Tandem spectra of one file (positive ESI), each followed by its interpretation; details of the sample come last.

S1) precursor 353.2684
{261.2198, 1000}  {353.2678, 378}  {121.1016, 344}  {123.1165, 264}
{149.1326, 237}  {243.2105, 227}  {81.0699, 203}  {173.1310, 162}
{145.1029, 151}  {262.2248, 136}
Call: Ion formula C21H37O4+; adduct and structure open. (p = 1.00). Observed at 8.5 min.
Peak assignments: m/z 81.0699 C6H9+ | m/z 121.1016 C9H13+ | m/z 123.1165 C9H15+ | m/z 149.1326 C11H17+ | m/z 173.1310 C13H17+ (loss of C8H20O4) | m/z 243.2105 C18H27+ (loss of C3H10O4) | m/z 261.2198 C18H29O+ (loss of C3H8O3) | m/z 353.2678 C21H37O4+ (precursor)

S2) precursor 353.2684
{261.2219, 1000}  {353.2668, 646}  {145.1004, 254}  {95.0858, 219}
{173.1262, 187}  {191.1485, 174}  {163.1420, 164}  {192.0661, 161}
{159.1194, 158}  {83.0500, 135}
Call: Ion formula C21H37O4+; adduct and structure open. Observed at 8.6 min.

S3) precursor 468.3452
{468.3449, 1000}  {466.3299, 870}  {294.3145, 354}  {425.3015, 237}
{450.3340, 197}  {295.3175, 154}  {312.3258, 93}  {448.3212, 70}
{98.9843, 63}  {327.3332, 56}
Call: Losses from the precursor: H2O to 450.3340. Candidate ion formulas, none certain: C30H46NO3+ 0.90. If C30H46NO3+: fragments: 450.3340 C30H44NO2+, 425.3015 C28H41O3+, 294.3145 C20H40N+. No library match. Observed at 8.6 min.

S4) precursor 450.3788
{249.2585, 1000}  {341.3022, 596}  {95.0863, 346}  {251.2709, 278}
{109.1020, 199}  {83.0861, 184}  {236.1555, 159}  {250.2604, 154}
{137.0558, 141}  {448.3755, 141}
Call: Tentative composition C24H52NO6+. Observed at 8.6 min.

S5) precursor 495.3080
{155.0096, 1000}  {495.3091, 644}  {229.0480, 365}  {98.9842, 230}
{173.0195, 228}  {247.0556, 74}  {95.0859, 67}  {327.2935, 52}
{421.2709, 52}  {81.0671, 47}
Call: Ion C24H48O8P+, likely [M+H]+ of C24H47O8P; structure open. Class: Glycerophospholipids. (p = 0.95). Observed at 8.6 min.
Peak assignments: m/z 95.0859 C7H11+ | m/z 98.9842 H4O4P+ | m/z 155.0096 C3H8O5P+ | m/z 173.0195 C3H10O6P+ | m/z 247.0556 C6H16O8P+ | m/z 421.2709 C21H42O6P+ (loss of C3H6O2) | m/z 495.3091 C24H48O8P+ (precursor)

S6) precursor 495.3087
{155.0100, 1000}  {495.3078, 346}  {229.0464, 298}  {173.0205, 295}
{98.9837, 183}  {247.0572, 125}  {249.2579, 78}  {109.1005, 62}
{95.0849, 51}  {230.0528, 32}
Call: Likely the lipid LPG O-18:2 (C24H47O8P, [M+H]+). (p = 0.74). Observed at 8.6 min.
Peak assignments: m/z 95.0849 C7H11+ | m/z 98.9837 H4O4P+ | m/z 109.1005 C8H13+ | m/z 155.0100 C3H8O5P+ | m/z 173.0205 C3H10O6P+ | m/z 229.0464 C6H14O7P+ | m/z 247.0572 C6H16O8P+ | m/z 249.2579 C18H33+ | m/z 495.3078 C24H48O8P+ (precursor)

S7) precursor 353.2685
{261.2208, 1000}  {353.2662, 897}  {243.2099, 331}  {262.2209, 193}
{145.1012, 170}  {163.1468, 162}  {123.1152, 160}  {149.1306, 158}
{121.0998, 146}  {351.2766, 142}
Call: A weak lead: MG 18:3, C21H36O4, [M+H]+. (p = 0.58). Observed at 8.6 min.
Peak assignments: m/z 121.0998 C9H13+ | m/z 145.1012 C11H13+ | m/z 163.1468 C12H19+ (loss of C9H18O4) | m/z 243.2099 C18H27+ (loss of C3H10O4) | m/z 261.2208 C18H29O+ (loss of C3H8O3) | m/z 353.2662 C21H37O4+ (precursor)

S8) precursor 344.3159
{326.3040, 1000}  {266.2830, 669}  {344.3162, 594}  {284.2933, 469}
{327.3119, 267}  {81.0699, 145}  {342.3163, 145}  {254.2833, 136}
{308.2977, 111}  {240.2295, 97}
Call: A weak lead: Cer 20:0;O2, C20H41NO3, [M+H]+. (p = 0.69). Observed at 8.6 min.
Peak assignments: m/z 81.0699 C6H9+ | m/z 254.2833 C17H36N+ (loss of C3H6O3) | m/z 266.2830 C18H36N+ (loss of C2H6O3) | m/z 284.2933 C18H38NO+ (loss of C2H4O2) | m/z 326.3040 C20H40NO2+ (loss of H2O) | m/z 344.3162 C20H42NO3+ (precursor)

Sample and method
Sample origin: Mus musculus
MS platform: Bruker impact HD (Q-TOF)
Preparation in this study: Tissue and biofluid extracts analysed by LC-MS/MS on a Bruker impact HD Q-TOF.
Study design: Metabolomics of maternal and fetal tissues and biofluids in a mouse maternal immune stimulation (MIA) model at embryonic day 17.5. Dams were injected with saline or poly(I:C), and many organs were sampled to study the fetomaternal metabolome and the microbiome's role.
Sample: time: embryonic day 17.5
Data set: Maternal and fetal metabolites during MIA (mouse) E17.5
Tags: Microbiome, pregnancy, fetomaternal
